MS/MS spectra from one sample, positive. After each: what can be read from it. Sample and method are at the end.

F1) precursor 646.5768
Intense:
389.3052 [C25H41O3+]
Moderate:
240.2684 [C16H34N+] 628.6032 629.5498 [C41H73O4+ (loss of NH3)]
Call: Ion formula probably C41H76NO4+. Observed at 20.1 min.

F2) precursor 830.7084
Intense:
313.2737 [C19H37O3+] 314.2772 397.3678 [C25H49O3+] 398.3712 636.6009 654.6116 671.6652 [C46H87O2+ (loss of C2H9NO7)]
Moderate:
184.0733 285.2424 [C17H33O3+] 635.5978 [C41H79O4+ (loss of C7H17NO5)] 669.6582 [C46H85O2+ (loss of C2H11NO7)] 670.6620
Faint:
286.2457 425.3983 426.4021 653.6041 [C41H81O5+ (loss of C7H15NO4)]
Call: Ion formula C48H96NO9+; adduct and structure open. A better scan would help confirm this. (p = 0.91). Observed at 20.6 min.

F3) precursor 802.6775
Intense:
313.2737 [C19H37O3+] 314.2771 369.3363 [C23H45O3+] 370.3397 608.5695 626.5804 643.6336
Moderate:
184.0734 607.5662 [C39H75O4+ (loss of C7H17NO5)] 641.6277 [C44H81O2+ (loss of C2H11NO7)] 642.6308
Faint:
625.5707
Call: Ion formula C46H92NO9+; adduct and structure open. A better scan would help confirm this. (p = 0.95). Observed at 20.0 min.

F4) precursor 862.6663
Intense:
389.3052 [C25H41O3+] 474.3709 862.6691 [C51H93NO7P+ precursor]
Moderate:
512.3136 [C27H47NO6P+] 721.6489
Faint:
669.6580 [C46H85O2+ (loss of C5H8NO5P)] 677.6337 831.7082 844.6646
Call: Ion formula probably C51H93NO7P+. A better scan would help confirm this. (p = 0.80). Observed at 20.6 min.

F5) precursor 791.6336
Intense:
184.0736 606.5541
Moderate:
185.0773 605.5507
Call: Ion formula probably C46H88NaO8+. Another ion of the same compound would help confirm this. (p = 0.75). Observed at 20.2 min.

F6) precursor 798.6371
Intense:
390.2767 409.3677 798.6367 [C44H90NNaO7P+ precursor]
Moderate:
532.3764 657.6183 [C42H82NaO3+ (loss of C2H8NO4P)]
Faint:
339.2898 395.3530 404.2919 460.3557 780.6269
Call: Likely the lipid PC O-36:0 (C44H90NO7P, [M+Na]+). Another ion of the same compound would help confirm this. (p = 0.76). Observed at 20.5 min.

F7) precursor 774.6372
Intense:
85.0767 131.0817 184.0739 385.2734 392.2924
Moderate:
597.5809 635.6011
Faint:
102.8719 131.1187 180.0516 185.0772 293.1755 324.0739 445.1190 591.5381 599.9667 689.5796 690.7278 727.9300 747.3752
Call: Ion formula probably C44H89NO7P+. Observed at 20.0 min.

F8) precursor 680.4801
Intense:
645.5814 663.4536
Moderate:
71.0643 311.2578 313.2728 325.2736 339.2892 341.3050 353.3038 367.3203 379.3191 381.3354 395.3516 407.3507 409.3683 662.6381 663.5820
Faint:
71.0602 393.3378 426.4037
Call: Ion formula probably C42H67NO4P+. A better scan would help confirm this. Observed at 20.7 min.

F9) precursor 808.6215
Intense:
630.6184 [C42H80NO2+ (loss of C5H7O5P)] 669.6163 792.6725
Moderate:
184.0741 [C5H15NO4P+] 389.3058 [C25H41O3+] 390.3084 391.3109 420.3241 421.3279 422.3301 [C25H44NO4+] 648.6295 [C42H82NO3+ (loss of C5H5O4P)]
Faint:
512.3146 513.3179 514.3217 612.6109 [C42H78NO+ (loss of C5H9O6P)]
Call: Ion formula C47H87NO7P+; adduct and structure open. Class: Glycerophospholipids. A better scan would help confirm this. (p = 0.96). Observed at 20.1 min.

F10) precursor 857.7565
Intense:
794.6877 [C48H92NO7+ (loss of C2H9NO)] 812.6983 [C48H94NO8+ (loss of C2H7N)]
Moderate:
632.6348 [C42H82NO2+] 650.6458 [C42H84NO3+] 695.6749 [C48H87O2+ (loss of C2H14N2O6)] 795.6899 813.7016 839.7077
Faint:
184.0736 633.6420
Call: Likely the lipid HexCer 44:1;O2 (C50H97NO8, [M+NH4]+). A better scan would help confirm this. (p = 0.88). Observed at 20.4 min.

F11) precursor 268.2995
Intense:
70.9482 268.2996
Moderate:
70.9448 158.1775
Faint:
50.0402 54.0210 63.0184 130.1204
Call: Ion formula probably C18H38N+. Possibly formed in the source. Observed at 20.7 min.

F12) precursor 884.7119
Intense:
884.7125 [C51H99NO8P+ precursor]
Moderate:
184.0734 [C5H15NO4P+] 339.2897 [C21H39O3+] 423.3832 [C27H51O3+] 687.6289 [C45H83O4+ (loss of C6H16NO4P)] 705.6404 [C45H85O5+ (loss of C6H14NO3P)]
Faint:
313.2753 [C19H37O3+] 661.6090 699.5394 [C40H76O7P+ (loss of C11H23NO)] 821.6923 839.7051
Call: Ion formula probably C51H99NO8P+. Class: Glycerophospholipids. A better scan would help confirm this. (p = 0.84). Observed at 20.6 min.

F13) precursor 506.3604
Intense:
70.9686 408.3841 [C26H50NO2+ (loss of H3PO4)] 488.3504 [C26H51NO5P+ (loss of H2O)]
Moderate:
390.3745 506.3617 [C26H53NO6P+ precursor]
Call: Ion C26H53NO6P+, likely [M+H]+ of C26H52NO6P; structure open. Class: Sphingolipids. (p = 0.82). Observed at 20.3 min.

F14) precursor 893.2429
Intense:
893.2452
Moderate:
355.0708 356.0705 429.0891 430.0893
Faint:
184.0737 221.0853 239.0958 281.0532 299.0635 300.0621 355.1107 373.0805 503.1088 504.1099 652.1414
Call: Likely siloxane background ion. A better scan would help confirm this. (p = 0.93). Observed at 20.3 min.

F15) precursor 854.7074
Intense:
674.6454 [C44H84NO3+ (loss of C6H12O6)] 836.6977 [C50H94NO8+ (loss of H2O)] 854.6949
Moderate:
656.6347 [C44H82NO2+ (loss of C6H14O7)] 692.6579 [C44H86NO4+ (loss of C6H10O5)] 713.6395 [C47H85O4+ (loss of C3H11NO5)]
Call: A weak lead: HexCer 44:2;O3, C50H95NO9, [M+H]+. (p = 0.50). Observed at 20.5 min.

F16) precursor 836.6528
Intense:
389.3049 [C25H41O3+] 448.3551 651.5347 [C36H76O7P+ (loss of C13H15N)]
Moderate:
512.3140 [C27H47NO6P+] 695.6343 [C47H83O3+ (loss of C2H8NO4P)]
Faint:
474.3723
Call: A weak lead: PE O-44:5, C49H90NO7P, [M+H]+. (p = 0.55). Observed at 20.6 min.

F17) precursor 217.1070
Intense:
111.0444 [C6H7O2+ (loss of C4H10O3)] 155.0701 [C8H11O3+ (loss of C2H6O2)] 173.0808 [C8H13O4+ (loss of C2H4O)] 217.1072 [C10H17O5+ precursor]
Moderate:
89.0604 [C4H9O2+ (loss of C6H8O3)] 129.0547 [C6H9O3+ (loss of C4H8O2)] 199.0965 [C10H15O4+ (loss of H2O)]
Faint:
101.0603 [C5H9O2+ (loss of C5H8O3)] 175.9905 196.1450 199.9005
Call: [M+H]+ of C10H16O5; a weak lead is Lactone G (AA-DEG), O=C1CCCCC(=O)OCCOCCO1 or something close to it. (p = 0.64). Observed at 20.2 min.
Chance of each structure: Lactone G (AA-DEG), O=C1CCCCC(=O)OCCOCCO1 as [M+H]+: 32%; bis(2-hydroxyethyl) hexanedioate, O=C(CCCCC(=O)OCCO)OCCO as [M+H-H2O]+: 7%; 6-[2-(2-hydroxyethoxy)ethoxy]-6-oxohexanoic acid, O=C(O)CCCCC(=O)OCCOCCO as [M+H-H2O]+: 6%; none of these: 55%

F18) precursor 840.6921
Intense:
655.5666 660.6296 [C43H82NO3+ (loss of C6H12O6)] 822.6830 [C49H92NO8+ (loss of H2O)]
Moderate:
642.6167 [C43H80NO2+ (loss of C6H14O7)] 678.6492 840.6905 [C49H94NO9+ precursor]
Faint:
661.6105 699.6258
Call: Likely the lipid HexCer 43:2;O3 (C49H93NO9, [M+H]+). (p = 0.89). Observed at 20.2 min.

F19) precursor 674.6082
Intense:
389.3051 [C25H41O3+]
Moderate:
268.2999 [C18H38N+] 391.3204 [C25H43O3+] 417.3363 [C27H45O3+] 656.6345 657.5823 [C43H77O4+ (loss of NH3)]
Call: Ion C43H80NO4+, likely [M+NH4]+ of C43H76O4; structure open. Class: Glycerolipids. (p = 0.95). Observed at 20.7 min.

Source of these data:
Species: Mus musculus
MS platform: Q Exactive
Sample: extract: chloroform lipid extract, 3x diluted; material: whole brain; genotype: wild type
Data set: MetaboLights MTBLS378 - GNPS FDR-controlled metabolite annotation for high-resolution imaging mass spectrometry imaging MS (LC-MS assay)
Tags: GNPS Metabolomics MetaboLights
